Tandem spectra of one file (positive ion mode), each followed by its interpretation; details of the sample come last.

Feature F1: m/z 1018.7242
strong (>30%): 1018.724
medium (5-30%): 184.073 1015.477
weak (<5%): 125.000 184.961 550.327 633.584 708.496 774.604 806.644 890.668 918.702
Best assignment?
Probably PC 54:12, C62H100NO8P, as [M+H]+. Confidence 0.90. RT = 7.8 min.
Peak assignments: 1018.724 precursor; 633.584 C41H77O4+; 184.073 C5H15NO4P+; 125.000 C2H6O4P+

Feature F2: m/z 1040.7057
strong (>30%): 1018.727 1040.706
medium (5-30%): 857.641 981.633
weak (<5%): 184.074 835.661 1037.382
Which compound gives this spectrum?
Composition C62H100NNaO8P+; not identified further. Class: Glycerophospholipids. Confidence 0.95. RT = 7.8 min.
Peak assignments: 1040.706 precursor; 981.633 C59H91NaO8P+ (C3H9N lost)

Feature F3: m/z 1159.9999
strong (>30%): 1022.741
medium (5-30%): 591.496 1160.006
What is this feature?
Ion formula probably C70H136NaO10+. Another ion of the same compound would help confirm this. Some main peaks are unassigned, so the spectrum may be mixed. RT = 7.9 min

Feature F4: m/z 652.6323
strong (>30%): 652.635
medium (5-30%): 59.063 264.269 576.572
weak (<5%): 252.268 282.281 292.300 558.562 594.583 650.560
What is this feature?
Likely inorganic or metal-containing ion. This scan alone may not settle the call. Confidence 0.74. RT = 7.9 min

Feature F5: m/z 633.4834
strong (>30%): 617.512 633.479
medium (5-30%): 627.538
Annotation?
Composition C37H70KO5+; not identified further. Another ion of the same compound would help confirm this. Some main peaks are unassigned, so the spectrum may be mixed. RT = 7.9 min

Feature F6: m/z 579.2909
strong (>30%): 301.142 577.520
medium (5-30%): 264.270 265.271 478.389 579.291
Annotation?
Composition C32H44NaO8+; not identified further. This scan alone may not settle the call. Confidence 0.95. RT = 8.0 min

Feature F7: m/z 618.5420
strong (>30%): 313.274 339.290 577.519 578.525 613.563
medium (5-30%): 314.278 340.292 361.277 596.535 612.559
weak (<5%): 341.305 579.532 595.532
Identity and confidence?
Likely inorganic or metal-containing ion. This scan alone may not settle the call. Confidence 0.70. RT = 8.0 min

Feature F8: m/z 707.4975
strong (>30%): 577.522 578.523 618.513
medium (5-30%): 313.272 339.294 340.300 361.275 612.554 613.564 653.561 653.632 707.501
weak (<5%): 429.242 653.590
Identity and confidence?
Ion formula probably C43H72KO5+. RT = 8.0 min.
Peak assignments: 707.501 precursor; 577.522 C37H69O4+ (C6H3KO lost); 361.275 C23H37O3+; 313.272 C19H37O3+

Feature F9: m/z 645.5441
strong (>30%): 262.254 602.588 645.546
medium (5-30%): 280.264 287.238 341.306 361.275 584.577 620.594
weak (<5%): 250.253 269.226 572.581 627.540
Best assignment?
Ion formula probably C41H73O5+. Some main peaks are unassigned, so the spectrum may be mixed. RT = 8.0 min

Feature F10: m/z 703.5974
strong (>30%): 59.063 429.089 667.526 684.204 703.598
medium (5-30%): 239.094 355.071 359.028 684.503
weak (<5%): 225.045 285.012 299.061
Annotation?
Composition C43H79N2O5+; not identified further. Another ion of the same compound would help confirm this. Some main peaks are unassigned, so the spectrum may be mixed. RT = 8.0 min

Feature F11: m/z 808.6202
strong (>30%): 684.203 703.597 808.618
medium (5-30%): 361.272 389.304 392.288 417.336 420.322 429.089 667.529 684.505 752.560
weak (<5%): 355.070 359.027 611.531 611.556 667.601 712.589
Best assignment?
Ion formula probably C47H87NO7P+. Confidence 0.59. RT = 8.0 min.
Peak assignments: 808.618 precursor; 752.560 C43H79NO7P+ (C4H8 lost); 703.597 C41H84O6P+ (C6H3NO lost); 667.601 C45H79O3+ (C2H8NO4P lost); 420.322 C22H47NO4P+; 417.336 C27H45O3+; 389.304 C25H41O3+; 361.272 C23H37O3+

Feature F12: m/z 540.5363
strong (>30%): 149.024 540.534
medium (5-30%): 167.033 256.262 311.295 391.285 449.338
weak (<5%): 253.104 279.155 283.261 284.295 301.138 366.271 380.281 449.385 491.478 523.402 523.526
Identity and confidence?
Ion formula probably C34H70NO3+. This scan alone may not settle the call. RT = 8.1 min

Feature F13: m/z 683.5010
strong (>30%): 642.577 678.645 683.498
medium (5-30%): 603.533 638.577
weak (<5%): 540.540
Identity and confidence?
Composition C41H72KO5+; not identified further. Another ion of the same compound would help confirm this. Some main peaks are unassigned, so the spectrum may be mixed. RT = 8.1 min

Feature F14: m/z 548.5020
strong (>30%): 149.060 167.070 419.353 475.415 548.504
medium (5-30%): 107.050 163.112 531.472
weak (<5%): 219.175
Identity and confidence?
Likely Irganox 1076, CCCCCCCCCCCCCCCCCCOC(=O)CCc1cc(C(C)(C)C)c(O)c(C(C)(C)C)c1 or a close isomer (C35H62O3, [M+NH4]+). Class: Fatty Acyls. Confidence 0.77. RT = 8.1 min.
Peak assignments: 548.504 precursor; 475.415 C31H55O3+ (C4H11N lost); 419.353 C27H47O3+ (C8H19N lost); 167.070 C9H11O3+; 163.112 C11H15O+; 149.060 C9H9O2+; 107.050 C7H7O+
Structure candidates for C35H62O3 [M+NH4]+, most likely first: Irganox 1076, CCCCCCCCCCCCCCCCCCOC(=O)CCc1cc(C(C)(C)C)c(O)c(C(C)(C)C)c1 (0.77); octadecyl 3-(2,3-ditert-butyl-4-hydroxyphenyl)propanoate, CCCCCCCCCCCCCCCCCCOC(=O)CCc1ccc(O)c(C(C)(C)C)c1C(C)(C)C (0.03); something else (0.20)

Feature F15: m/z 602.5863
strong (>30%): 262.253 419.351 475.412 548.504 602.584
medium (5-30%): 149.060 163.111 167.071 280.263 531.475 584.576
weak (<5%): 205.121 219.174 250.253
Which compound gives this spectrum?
Ion formula probably C40H76NO2+. This scan alone may not settle the call. Some main peaks are unassigned, so the spectrum may be mixed. RT = 8.1 min

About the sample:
Species: Mus musculus
This injection: sex: male; method: QTOF positive mode; time: 1 year old; material: retinal tissue
Title: Metabolomics Workbench ST000681 - GNPS - Retinal tissue knockout to study efflux of cholesterol (AGCA1/G1 double KO - TY and LysM cre)
Keywords: Metabolomics Workbench, ST000681, MS analysis
